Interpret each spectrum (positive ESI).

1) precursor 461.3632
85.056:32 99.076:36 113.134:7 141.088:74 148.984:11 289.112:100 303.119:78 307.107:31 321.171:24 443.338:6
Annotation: Composition C29H49O4+; not identified further. This scan alone may not settle the call. Some main peaks are unassigned, so the spectrum may be mixed. Observed at 1049 s.

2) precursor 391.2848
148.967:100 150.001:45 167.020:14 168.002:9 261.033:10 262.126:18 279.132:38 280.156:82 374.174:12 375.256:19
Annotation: Best ion formula, uncertain: C24H39O4+. This scan alone may not settle the call. Some main peaks are unassigned, so the spectrum may be mixed. Observed at 1054 s.

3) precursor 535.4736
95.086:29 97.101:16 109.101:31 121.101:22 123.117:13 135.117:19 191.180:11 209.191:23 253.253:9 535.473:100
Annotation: Peaks explained: 209.191 C14H25O+, 121.101 C9H13+, 109.101 C8H13+, 95.086 C7H11+. Best ion formula, uncertain: C34H63O4+. Observed at 1071 s.

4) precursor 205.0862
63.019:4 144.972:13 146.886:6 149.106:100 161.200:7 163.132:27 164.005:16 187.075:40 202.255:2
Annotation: Losses from the precursor: H2O to 187.075. Best ion formula, uncertain: C12H13O3+. This scan alone may not settle the call. Some main peaks are unassigned, so the spectrum may be mixed. Observed at 1073 s.

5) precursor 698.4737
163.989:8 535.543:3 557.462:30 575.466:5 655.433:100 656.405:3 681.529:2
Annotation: Fragments: 655.433 C34H65NaO8P+, 575.466 C34H64NaO5+. C36H70NNaO8P+; most likely C36H70NO8P as [M+Na]+. No structure assigned. Confidence 0.80. Observed at 1077 s.

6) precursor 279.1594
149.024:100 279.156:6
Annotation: C16H23O4+; most likely C16H22O4 as [M+H]+. No structure assigned. Confidence 0.84. Observed at 1080 s.
Chance of each structure for C16H22O4 [M+H]+: Diisobutyl phthalate, CC(C)COC(=O)c1ccccc1C(=O)OCC(C)C, p=30%; Dibutyl phthalate, CCCCOC(=O)c1ccccc1C(=O)OCCCC, p=6%; Octyl hydrogen phthalate, CCCCCCCCOC(=O)c1ccccc1C(=O)O, p=5%; MEHP, CCCCC(CC)COC(=O)c1ccccc1C(=O)O, p=5%; none of these, p=54%

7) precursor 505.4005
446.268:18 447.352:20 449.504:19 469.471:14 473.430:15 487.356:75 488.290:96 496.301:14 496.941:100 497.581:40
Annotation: Best ion formula, uncertain: C30H53N2O4+. This scan alone may not settle the call. Some main peaks are unassigned, so the spectrum may be mixed. Observed at 1086 s.

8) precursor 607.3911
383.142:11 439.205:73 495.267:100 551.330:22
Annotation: Losses from the precursor: C4H8 to 551.330. Peaks explained: 551.330 C34H48O4P+, 495.267 C30H40O4P+, 439.205 C26H32O4P+. C38H56O4P+; most likely C38H55O4P as [M+H]+. No structure assigned. Confidence 0.88. Observed at 1086 s.
Chance of each structure for C38H55O4P [M+H]+: CC(C)(C)c1ccc(OP(=O)(Oc2ccc(C(C)(C)C)cc2C(C)(C)C)Oc2ccc(C(C)(C)C)cc2C(C)(C)C)cc1 (in silico), p=16%; (2-tert-butylphenyl) bis(2,4-ditert-butylphenyl) phosphate, CC(C)(C)c1ccc(OP(=O)(Oc2ccccc2C(C)(C)C)Oc2ccc(C(C)(C)C)cc2C(C)(C)C)c(C(C)(C)C)c1, p=4%; none of these, p=80%

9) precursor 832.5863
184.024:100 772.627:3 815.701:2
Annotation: A weak lead: PC 40:7, C48H82NO8P, [M+H]+. This scan alone may not settle the call. Confidence 0.67. Observed at 1095 s.

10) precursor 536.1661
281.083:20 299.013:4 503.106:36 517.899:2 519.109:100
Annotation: Likely siloxane background ion. This scan alone may not settle the call. Confidence 0.93. Observed at 1113 s.

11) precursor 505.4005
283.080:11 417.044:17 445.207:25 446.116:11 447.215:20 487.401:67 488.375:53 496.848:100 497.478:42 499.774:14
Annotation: Losses from the precursor: NH3 to 488.375. Best ion formula, uncertain: C30H53N2O4+. Observed at 1119 s.

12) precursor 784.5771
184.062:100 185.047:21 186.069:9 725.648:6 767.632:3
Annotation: Best ion formula, uncertain: C44H81NO8P+. What was isolated is the M+2 isotope of that ion. Observed at 1122 s.

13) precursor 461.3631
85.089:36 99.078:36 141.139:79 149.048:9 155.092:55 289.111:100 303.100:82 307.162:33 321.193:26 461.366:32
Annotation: Composition C29H49O4+; not identified further. This scan alone may not settle the call. Some main peaks are unassigned, so the spectrum may be mixed. Observed at 1124 s.

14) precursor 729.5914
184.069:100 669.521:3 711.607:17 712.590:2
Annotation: Composition C41H82N2O6P+; not identified further. Observed at 1125 s.

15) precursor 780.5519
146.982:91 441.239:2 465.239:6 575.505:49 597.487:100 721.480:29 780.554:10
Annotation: Losses from the precursor: C3H9N to 721.480. Fragments: 721.480 C39H71NaO8P+, 575.505 C37H67O4+, 146.982 C2H5NaO4P+. C42H80NNaO8P+; most likely C42H80NO8P as [M+Na]+. No structure assigned. Confidence 0.83. Observed at 1127 s.

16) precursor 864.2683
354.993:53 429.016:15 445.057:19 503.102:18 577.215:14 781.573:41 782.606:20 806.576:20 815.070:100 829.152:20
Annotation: Likely siloxane background ion. This scan alone may not settle the call. Confidence 0.93. Observed at 1130 s.

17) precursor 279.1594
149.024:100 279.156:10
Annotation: Tentatively Dibutyl phthalate, CCCCOC(=O)c1ccccc1C(=O)OCCCC or a related isomer (C16H22O4, [M+H]+). Confidence 0.51. Observed at 1130 s.
Chance of each structure for C16H22O4 [M+H]+: Dibutyl phthalate, CCCCOC(=O)c1ccccc1C(=O)OCCCC, p=51%; Diisobutyl phthalate, CC(C)COC(=O)c1ccccc1C(=O)OCC(C)C, p=7%; MEHP, CCCCC(CC)COC(=O)c1ccccc1C(=O)O, p=5%; none of these, p=37%

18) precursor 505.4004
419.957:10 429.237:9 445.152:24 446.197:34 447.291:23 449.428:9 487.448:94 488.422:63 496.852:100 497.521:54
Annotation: Best ion formula, uncertain: C30H53N2O4+. This scan alone may not settle the call. Some main peaks are unassigned, so the spectrum may be mixed. Observed at 1141 s.

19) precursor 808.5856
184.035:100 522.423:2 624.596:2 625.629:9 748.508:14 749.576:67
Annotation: Best ion formula, uncertain: C46H83NO8P+. This scan alone may not settle the call. Observed at 1142 s.

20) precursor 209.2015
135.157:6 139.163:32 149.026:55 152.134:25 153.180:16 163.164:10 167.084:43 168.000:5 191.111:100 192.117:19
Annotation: Composition C13H25N2+; not identified further. This scan alone may not settle the call. Observed at 1143 s.

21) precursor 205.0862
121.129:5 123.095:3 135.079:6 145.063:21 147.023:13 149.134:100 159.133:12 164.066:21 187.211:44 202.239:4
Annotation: Best ion formula, uncertain: C12H13O3+. This scan alone may not settle the call. Some main peaks are unassigned, so the spectrum may be mixed. Observed at 1150 s.

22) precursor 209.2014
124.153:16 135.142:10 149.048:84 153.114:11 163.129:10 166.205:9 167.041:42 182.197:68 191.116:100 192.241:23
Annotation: Composition C13H25N2+; not identified further. This scan alone may not settle the call. Observed at 1163 s.

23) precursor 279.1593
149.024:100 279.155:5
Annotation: C16H23O4+; most likely C16H22O4 as [M+H]+. No structure assigned. Confidence 0.90. Observed at 1165 s.
Chance of each structure for C16H22O4 [M+H]+: Dibutyl phthalate, CCCCOC(=O)c1ccccc1C(=O)OCCCC, p=35%; Diisobutyl phthalate, CC(C)COC(=O)c1ccccc1C(=O)OCC(C)C, p=7%; Octyl hydrogen phthalate, CCCCCCCCOC(=O)c1ccccc1C(=O)O, p=6%; none of these, p=52%

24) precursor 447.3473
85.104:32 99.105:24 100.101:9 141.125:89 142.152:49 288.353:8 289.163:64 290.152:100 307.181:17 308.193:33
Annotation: Best ion formula, uncertain: C28H47O4+. Some main peaks are unassigned, so the spectrum may be mixed. Observed at 1166 s.

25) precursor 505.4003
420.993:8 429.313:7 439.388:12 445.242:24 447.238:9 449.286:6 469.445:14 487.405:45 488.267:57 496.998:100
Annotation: Best ion formula, uncertain: C30H53N2O4+. This scan alone may not settle the call. Observed at 1166 s.

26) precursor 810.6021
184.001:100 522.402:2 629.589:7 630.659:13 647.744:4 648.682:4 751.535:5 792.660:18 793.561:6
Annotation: C46H85NO8P+; most likely C46H84NO8P as [M+H]+. No structure assigned. This scan alone may not settle the call. Confidence 0.74. Observed at 1173 s.

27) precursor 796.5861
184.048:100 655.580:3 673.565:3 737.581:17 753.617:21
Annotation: Best ion formula, uncertain: C45H83NO8P+. This scan alone may not settle the call. Observed at 1174 s.

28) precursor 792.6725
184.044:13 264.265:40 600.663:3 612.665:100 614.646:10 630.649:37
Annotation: Best ion formula, uncertain: C48H90NO7+. This scan alone may not settle the call. Observed at 1175 s.

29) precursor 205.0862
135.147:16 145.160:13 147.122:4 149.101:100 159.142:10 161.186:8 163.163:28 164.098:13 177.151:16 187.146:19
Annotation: Best ion formula, uncertain: C12H13O3+. This scan alone may not settle the call. Some main peaks are unassigned, so the spectrum may be mixed. Observed at 1176 s.

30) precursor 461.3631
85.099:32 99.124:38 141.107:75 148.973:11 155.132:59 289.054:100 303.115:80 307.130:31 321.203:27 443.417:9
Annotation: Composition C29H49O4+; not identified further. This scan alone may not settle the call. Some main peaks are unassigned, so the spectrum may be mixed. Observed at 1181 s.

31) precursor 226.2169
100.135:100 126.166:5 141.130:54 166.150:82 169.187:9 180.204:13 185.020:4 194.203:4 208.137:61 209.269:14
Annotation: Best ion formula, uncertain: C14H28NO+. This scan alone may not settle the call. Some main peaks are unassigned, so the spectrum may be mixed. Observed at 1188 s.

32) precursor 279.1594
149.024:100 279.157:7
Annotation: C16H23O4+; most likely C16H22O4 as [M+H]+. No structure assigned. Confidence 0.88. Observed at 1189 s.
Chance of each structure for C16H22O4 [M+H]+: Diisobutyl phthalate, CC(C)COC(=O)c1ccccc1C(=O)OCC(C)C, p=13%; Dibutyl phthalate, CCCCOC(=O)c1ccccc1C(=O)OCCCC, p=9%; Octyl hydrogen phthalate, CCCCCCCCOC(=O)c1ccccc1C(=O)O, p=7%; none of these, p=71%

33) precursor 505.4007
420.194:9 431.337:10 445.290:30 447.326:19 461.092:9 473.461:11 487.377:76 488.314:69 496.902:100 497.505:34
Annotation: Best ion formula, uncertain: C30H53N2O4+. This scan alone may not settle the call. Some main peaks are unassigned, so the spectrum may be mixed. Observed at 1191 s.

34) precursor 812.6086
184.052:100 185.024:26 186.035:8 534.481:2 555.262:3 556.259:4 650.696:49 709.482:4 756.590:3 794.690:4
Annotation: Best ion formula, uncertain: C46H85NO8P+. What was isolated is the M+2 isotope of that ion. Confidence 0.62. Observed at 1199 s.

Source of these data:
Instrument: LTQ Velos ETD
Method: lipidomics LC-MS/MS positive mode
Run type: pooled QC
Project: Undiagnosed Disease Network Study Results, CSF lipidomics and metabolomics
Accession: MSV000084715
